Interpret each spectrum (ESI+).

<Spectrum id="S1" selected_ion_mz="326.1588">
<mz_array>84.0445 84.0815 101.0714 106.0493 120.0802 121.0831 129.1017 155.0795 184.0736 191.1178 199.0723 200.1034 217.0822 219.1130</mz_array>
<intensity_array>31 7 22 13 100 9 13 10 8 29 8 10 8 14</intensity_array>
<ion>"C4H6NO+" "C5H10N+" "" "C3H8NO3+" "" "" "" "" "" "" "" "" "" ""</ion>
</Spectrum>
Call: Ion formula probably C16H24NO6+. This spectrum alone may not be enough to confirm it. Retention 40 s.

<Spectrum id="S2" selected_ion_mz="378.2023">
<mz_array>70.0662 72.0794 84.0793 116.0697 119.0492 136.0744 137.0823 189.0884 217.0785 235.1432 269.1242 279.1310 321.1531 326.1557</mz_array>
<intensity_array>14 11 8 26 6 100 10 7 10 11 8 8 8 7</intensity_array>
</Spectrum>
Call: Composition C19H28N3O5+; not identified further. A better scan would help confirm this. Retention 97 s.

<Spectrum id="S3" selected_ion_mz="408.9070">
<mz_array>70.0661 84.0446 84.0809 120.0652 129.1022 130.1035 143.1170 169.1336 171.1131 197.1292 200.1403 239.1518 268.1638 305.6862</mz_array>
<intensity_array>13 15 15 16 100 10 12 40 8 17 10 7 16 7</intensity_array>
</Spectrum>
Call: Small ions: 169.1336 C9H17N2O+, 129.1022 C6H13N2O+, 84.0809 C5H10N+, 84.0446 C4H6NO+. Possible markers: 84.0809 (lysine or pipecolate immonium). No confident formula. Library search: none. Retention 169 s.

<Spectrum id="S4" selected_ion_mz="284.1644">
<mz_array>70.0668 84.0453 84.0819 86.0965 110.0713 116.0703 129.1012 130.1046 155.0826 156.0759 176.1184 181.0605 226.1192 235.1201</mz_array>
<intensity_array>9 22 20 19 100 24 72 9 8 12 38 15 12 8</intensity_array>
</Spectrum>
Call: Small ions: 110.0713 C5H8N3+, 86.0965 C5H12N+. Possible markers: 110.0713 (histidine immonium), 86.0965 (leucine or isoleucine immonium). No confident formula. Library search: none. Retention 151 s.

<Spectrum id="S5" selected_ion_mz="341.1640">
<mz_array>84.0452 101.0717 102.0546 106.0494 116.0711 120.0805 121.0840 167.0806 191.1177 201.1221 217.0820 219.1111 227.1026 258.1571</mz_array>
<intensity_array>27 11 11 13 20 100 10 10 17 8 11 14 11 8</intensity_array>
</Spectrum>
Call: Small ions: 116.0711 C5H10NO2+, 106.0494 C3H8NO3+, 102.0546 C4H8NO2+, 101.0717 C4H9N2O+, 84.0452 C4H6NO+. Possible markers: 84.0452 (glutamate or glutamine fragment). Tentative formulas, best first: C15H25N4O3S+, score 0.15. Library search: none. Retention 37 s.

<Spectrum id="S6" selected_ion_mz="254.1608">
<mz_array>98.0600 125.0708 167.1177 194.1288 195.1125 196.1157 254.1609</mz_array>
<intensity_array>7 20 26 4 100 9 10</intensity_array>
<ion>"C5H8NO+ loss of C6H12N4O" "C6H9N2O+ loss of C5H11N3O" "C9H15N2O+ loss of C2H5N3O" "C10H16N3O+ loss of CH4N2O" "C10H15N2O2+ loss of CH5N3" "" "C11H20N5O2+ precursor"</ion>
</Spectrum>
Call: Tentatively Verpacamide A, NC(N)=NCCCC1NC(=O)C2CCCN2C1=O or a related isomer (C11H19N5O2, [M+H]+). Likely class: Carboxylic acids and derivatives. Retention 25 s.
Possible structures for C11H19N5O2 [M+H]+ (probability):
Verpacamide A, NC(N)=NCCCC1NC(=O)C2CCCN2C1=O (0.68)
not listed (0.32)

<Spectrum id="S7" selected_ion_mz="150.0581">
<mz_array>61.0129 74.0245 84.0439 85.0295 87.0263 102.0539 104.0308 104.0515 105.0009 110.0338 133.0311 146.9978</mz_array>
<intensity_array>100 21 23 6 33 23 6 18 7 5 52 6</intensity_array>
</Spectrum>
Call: [M+H]+ of C5H11NO2S: Methionine, CSCCC(N)C(=O)O. Retention 18 s.

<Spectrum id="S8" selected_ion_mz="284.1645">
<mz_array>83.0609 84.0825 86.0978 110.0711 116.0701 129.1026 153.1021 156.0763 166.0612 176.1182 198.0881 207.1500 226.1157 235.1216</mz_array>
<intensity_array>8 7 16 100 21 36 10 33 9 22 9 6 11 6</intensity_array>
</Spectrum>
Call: Small ions: 110.0711 C5H8N3+, 83.0609 C4H7N2+. Possible markers: 110.0711 (histidine immonium). Tentative formulas, best first: C10H26N3O4S+, score 0.20. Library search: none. Retention 143 s.

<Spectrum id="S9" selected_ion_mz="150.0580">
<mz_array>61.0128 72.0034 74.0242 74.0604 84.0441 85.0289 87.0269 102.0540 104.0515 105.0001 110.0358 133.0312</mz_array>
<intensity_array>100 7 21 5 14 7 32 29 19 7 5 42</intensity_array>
<ion>"" "" "C2H4NO2+ loss of C3H8S" "C3H8NO+ loss of C2H4OS" "C4H6NO+ loss of CH6OS" "C4H5O2+ loss of CH7NS" "C4H7S+ loss of CH5NO2" "C4H8NO2+ loss of CH4S" "" "C3H5O2S+ loss of C2H7N" "" "C5H9O2S+ loss of NH3"</ion>
</Spectrum>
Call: [M+H]+ of C5H11NO2S: Methionine, CSCCC(N)C(=O)O. Likely class: Carboxylic acids and derivatives. Retention 20 s.
Possible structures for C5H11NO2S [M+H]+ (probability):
Methionine, CSCCC(N)C(=O)O (0.96)
not listed (0.04)

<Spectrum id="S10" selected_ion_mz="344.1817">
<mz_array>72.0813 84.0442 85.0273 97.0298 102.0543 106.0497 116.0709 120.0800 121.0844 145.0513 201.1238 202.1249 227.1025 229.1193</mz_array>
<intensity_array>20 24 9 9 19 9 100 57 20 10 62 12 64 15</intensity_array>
<ion>"C4H10N+" "C4H6NO+" "" "" "C4H8NO2+" "C3H8NO3+" "C5H10NO2+" "" "" "C9H7NO+•" "C9H17N2O3+ loss of C6H9NO3" "" "C10H15N2O4+ loss of C5H11NO2" "C10H17N2O4+ loss of C5H9NO2"</ion>
</Spectrum>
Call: Tentatively Glu-Val-Pro, CC(C)C(NC(=O)C(N)CCC(=O)O)C(=O)N1CCCC1C(=O)O or a related isomer (C15H25N3O6, [M+H]+). Likely class: Carboxylic acids and derivatives. Retention 36 s.
Possible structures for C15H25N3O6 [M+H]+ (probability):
Glu-Val-Pro, CC(C)C(NC(=O)C(N)CCC(=O)O)C(=O)N1CCCC1C(=O)O (0.53)
not listed (0.47)

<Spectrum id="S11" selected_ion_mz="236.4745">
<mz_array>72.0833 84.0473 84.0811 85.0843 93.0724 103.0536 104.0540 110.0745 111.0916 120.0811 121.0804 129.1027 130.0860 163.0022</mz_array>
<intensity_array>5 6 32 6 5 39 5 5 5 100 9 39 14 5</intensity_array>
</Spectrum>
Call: No confident formula. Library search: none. Retention 34 s.

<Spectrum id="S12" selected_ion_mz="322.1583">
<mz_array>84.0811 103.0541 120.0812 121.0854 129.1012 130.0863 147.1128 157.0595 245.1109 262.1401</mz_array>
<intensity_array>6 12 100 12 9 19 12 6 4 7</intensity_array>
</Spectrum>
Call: Small ions: 147.1128 C6H15N2O2+, 130.0863 C6H12NO2+, 103.0541 C8H7+, 84.0811 C5H10N+. Tentative formulas, best first: C16H24N3O2S+, score 0.46. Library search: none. Retention 164 s.

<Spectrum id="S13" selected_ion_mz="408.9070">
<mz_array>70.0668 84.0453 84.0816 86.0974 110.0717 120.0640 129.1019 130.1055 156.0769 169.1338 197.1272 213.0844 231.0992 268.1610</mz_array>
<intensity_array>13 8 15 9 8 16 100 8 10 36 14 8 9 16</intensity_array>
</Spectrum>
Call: Small ions: 169.1338 C9H17N2O+, 84.0816 C5H10N+. No confident formula. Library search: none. Retention 166 s.

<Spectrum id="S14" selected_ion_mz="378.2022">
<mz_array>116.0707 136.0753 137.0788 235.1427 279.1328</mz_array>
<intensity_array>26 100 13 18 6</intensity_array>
<ion>"C5H10NO2+" "C8H10NO+" "" "" "C14H19N2O4+ loss of C5H9NO"</ion>
</Spectrum>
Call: [M+H]+ of C19H27N3O5; probably Tyr-Val-Pro, CC(C)C(NC(=O)C(N)Cc1ccc(O)cc1)C(=O)N1CCCC1C(=O)O or a near isomer. Likely class: Carboxylic acids and derivatives. Retention 103 s.
Possible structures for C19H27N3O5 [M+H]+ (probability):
Tyr-Val-Pro, CC(C)C(NC(=O)C(N)Cc1ccc(O)cc1)C(=O)N1CCCC1C(=O)O (0.78)
not listed (0.22)

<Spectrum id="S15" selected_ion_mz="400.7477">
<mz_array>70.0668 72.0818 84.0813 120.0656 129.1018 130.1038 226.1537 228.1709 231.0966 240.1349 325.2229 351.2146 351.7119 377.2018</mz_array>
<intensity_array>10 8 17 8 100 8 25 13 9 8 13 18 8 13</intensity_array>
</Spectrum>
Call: Small ions: 84.0813 C5H10N+. Possible markers: 84.0813 (lysine or pipecolate immonium). No confident formula. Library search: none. Retention 35 s.

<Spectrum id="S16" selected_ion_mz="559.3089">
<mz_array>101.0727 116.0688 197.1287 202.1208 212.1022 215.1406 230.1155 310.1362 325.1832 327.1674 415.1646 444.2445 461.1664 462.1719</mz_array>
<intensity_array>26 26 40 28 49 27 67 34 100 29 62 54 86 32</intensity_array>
<ion>"" "" "C10H17N2O2+" "" "C9H14N3O3+" "C13H17N3+•" "" "C9H20N5O7+" "C10H25N6O6+" "" "" "C19H34N5O7+ loss of C5H9NO2" "" ""</ion>
</Spectrum>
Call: C24H43N6O9+; most likely C24H42N6O9 as [M+H]+. No structure assigned. A better scan would help confirm this. Retention 79 s.

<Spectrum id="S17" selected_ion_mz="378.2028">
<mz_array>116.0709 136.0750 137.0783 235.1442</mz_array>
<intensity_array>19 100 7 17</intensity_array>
<ion>"C5H10NO2+" "C8H10NO+" "" "C13H19N2O2+ loss of C6H9NO3"</ion>
</Spectrum>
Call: [M+H]+ of C19H27N3O5; probably Tyr-Val-Pro, CC(C)C(NC(=O)C(N)Cc1ccc(O)cc1)C(=O)N1CCCC1C(=O)O or a near isomer. Likely class: Carboxylic acids and derivatives. Retention 102 s.
Possible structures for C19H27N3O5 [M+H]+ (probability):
Tyr-Val-Pro, CC(C)C(NC(=O)C(N)Cc1ccc(O)cc1)C(=O)N1CCCC1C(=O)O (0.78)
not listed (0.22)

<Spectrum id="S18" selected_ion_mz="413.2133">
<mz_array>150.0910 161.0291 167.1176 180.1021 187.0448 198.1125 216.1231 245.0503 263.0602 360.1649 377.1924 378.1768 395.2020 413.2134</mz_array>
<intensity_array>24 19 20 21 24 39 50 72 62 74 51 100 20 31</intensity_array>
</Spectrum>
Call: Neutral losses: H2O to 395.2020, H2O + NH3 to 378.1768, 2 H2O to 377.1924. No confident formula. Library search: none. Retention 14 s.

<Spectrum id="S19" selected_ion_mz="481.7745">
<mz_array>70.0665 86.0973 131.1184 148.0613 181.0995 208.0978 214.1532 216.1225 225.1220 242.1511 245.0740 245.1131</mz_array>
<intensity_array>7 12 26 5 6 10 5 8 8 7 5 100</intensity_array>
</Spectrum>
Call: Small ions: 131.1184 C6H15N2O+, 86.0973 C5H12N+. No confident formula. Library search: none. Retention 48 s.

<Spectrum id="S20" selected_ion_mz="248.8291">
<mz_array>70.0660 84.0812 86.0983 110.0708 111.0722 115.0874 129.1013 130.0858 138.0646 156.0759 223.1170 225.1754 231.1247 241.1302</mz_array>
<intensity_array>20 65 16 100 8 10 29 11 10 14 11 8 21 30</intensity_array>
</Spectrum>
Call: No confident formula. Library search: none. Retention 29 s.

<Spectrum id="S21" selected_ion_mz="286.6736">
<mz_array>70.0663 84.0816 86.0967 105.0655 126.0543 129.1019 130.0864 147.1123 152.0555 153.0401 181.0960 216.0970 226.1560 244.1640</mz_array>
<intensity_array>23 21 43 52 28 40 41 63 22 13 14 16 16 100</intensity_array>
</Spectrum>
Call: Small ions: 86.0967 C5H12N+, 84.0816 C5H10N+. Possible markers: 86.0967 (leucine or isoleucine immonium), 84.0816 (lysine or pipecolate immonium). No confident formula. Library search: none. Retention 25 s.

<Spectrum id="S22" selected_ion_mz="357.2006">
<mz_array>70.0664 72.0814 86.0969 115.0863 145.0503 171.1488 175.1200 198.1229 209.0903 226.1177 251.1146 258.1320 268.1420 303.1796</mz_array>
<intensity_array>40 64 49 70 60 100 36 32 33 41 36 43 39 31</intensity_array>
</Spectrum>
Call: Small ions: 115.0863 C5H11N2O+, 86.0969 C5H12N+, 72.0814 C4H10N+. Possible markers: 86.0969 (leucine or isoleucine immonium). No confident formula. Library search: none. Retention 28 s.

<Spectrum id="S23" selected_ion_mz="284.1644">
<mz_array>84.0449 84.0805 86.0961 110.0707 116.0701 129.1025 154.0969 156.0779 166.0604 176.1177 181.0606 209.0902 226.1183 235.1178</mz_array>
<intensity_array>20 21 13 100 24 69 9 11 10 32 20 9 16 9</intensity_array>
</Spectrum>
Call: Small ions: 110.0707 C5H8N3+, 86.0961 C5H12N+, 84.0805 C5H10N+, 84.0449 C4H6NO+. Possible markers: 110.0707 (histidine immonium), 84.0805 (lysine or pipecolate immonium), 84.0449 (glutamate or glutamine fragment). No confident formula. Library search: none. Retention 149 s.

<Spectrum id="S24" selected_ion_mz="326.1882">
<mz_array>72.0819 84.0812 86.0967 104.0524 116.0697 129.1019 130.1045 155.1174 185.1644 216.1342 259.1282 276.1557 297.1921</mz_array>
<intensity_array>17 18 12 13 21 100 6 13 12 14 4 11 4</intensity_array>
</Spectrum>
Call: Small ions: 116.0697 C5H10NO2+, 86.0967 C5H12N+, 84.0812 C5H10N+. Possible markers: 84.0812 (lysine or pipecolate immonium). No confident formula. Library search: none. Retention 170 s.

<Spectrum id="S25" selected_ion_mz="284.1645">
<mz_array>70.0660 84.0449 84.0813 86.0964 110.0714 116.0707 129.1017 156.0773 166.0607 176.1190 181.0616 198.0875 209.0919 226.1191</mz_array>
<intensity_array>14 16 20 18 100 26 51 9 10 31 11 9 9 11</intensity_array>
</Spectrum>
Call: Small ions: 86.0964 C5H12N+, 84.0813 C5H10N+, 84.0449 C4H6NO+, 70.0660 C4H8N+. Possible markers: 86.0964 (leucine or isoleucine immonium), 84.0813 (lysine or pipecolate immonium), 84.0449 (glutamate or glutamine fragment). No confident formula. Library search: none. Retention 157 s.

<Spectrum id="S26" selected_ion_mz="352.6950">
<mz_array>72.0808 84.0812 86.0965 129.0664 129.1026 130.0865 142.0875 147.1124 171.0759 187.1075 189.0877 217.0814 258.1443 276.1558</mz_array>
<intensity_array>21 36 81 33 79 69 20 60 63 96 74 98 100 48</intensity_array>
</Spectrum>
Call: Small ions: 147.1124 C6H15N2O2+, 130.0865 C6H12NO2+, 129.1026 C6H13N2O+, 86.0965 C5H12N+, 84.0812 C5H10N+, 72.0808 C4H10N+. Possible markers: 86.0965 (leucine or isoleucine immonium), 84.0812 (lysine or pipecolate immonium). No confident formula. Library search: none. Retention 43 s.

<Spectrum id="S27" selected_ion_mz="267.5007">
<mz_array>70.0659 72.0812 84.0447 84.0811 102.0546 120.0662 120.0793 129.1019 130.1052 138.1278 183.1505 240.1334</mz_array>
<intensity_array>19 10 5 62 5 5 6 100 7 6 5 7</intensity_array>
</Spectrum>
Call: No confident formula. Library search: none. Retention 33 s.

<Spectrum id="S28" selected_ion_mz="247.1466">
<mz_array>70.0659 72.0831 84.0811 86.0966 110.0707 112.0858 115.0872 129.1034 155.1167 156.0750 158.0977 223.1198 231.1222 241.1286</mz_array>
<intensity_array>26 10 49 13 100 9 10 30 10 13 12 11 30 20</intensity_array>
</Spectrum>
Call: Small ions: 115.0872 C5H11N2O+, 86.0966 C5H12N+, 84.0811 C5H10N+, 70.0659 C4H8N+. Possible markers: 84.0811 (lysine or pipecolate immonium), 70.0659 (proline immonium). No confident formula. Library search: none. Retention 29 s.

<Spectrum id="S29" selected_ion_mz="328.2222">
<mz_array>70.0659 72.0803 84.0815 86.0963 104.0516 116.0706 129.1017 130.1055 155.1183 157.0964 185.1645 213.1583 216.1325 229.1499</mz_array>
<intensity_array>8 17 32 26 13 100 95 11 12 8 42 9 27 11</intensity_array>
<ion>"C4H8N+" "C4H10N+" "C5H10N+" "C5H12N+" "" "C5H10NO2+" "C6H13N2O+ loss of C10H17NO3" "" "C8H15N2O+ loss of C8H15NO3" "C7H13N2O2+ loss of C9H17NO2" "C10H21N2O+ loss of C6H9NO3" "" "" ""</ion>
</Spectrum>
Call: Ion formula probably C16H30N3O4+. Retention 170 s.
Possible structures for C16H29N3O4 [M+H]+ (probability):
Leu-Val-Pro, CC(C)CC(N)C(=O)NC(C(=O)N1CCCC1C(=O)O)C(C)C (0.14)
Ile-Val-Pro, CCC(C)C(N)C(=O)NC(C(=O)N1CCCC1C(=O)O)C(C)C (0.08)
Val-Leu-Pro, CC(C)CC(NC(=O)C(N)C(C)C)C(=O)N1CCCC1C(=O)O (0.08)
Val-Ile-Pro, CCC(C)C(NC(=O)C(N)C(C)C)C(=O)N1CCCC1C(=O)O (0.08)
not listed (0.62)

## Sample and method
Source given for the study: food metagenome
Acquired on: maXis
Preparation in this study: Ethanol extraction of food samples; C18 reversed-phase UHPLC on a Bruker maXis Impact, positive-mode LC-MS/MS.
Extract: ethanol
Method: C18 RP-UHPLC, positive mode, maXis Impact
Food group: Infant_formula_NFS
Material: Formula (go max)
Project: GFOP - Food - Plate15 grain
Keywords: Global FoodOmics, GFOP, food, grain, metabolome, microbiome
MassIVE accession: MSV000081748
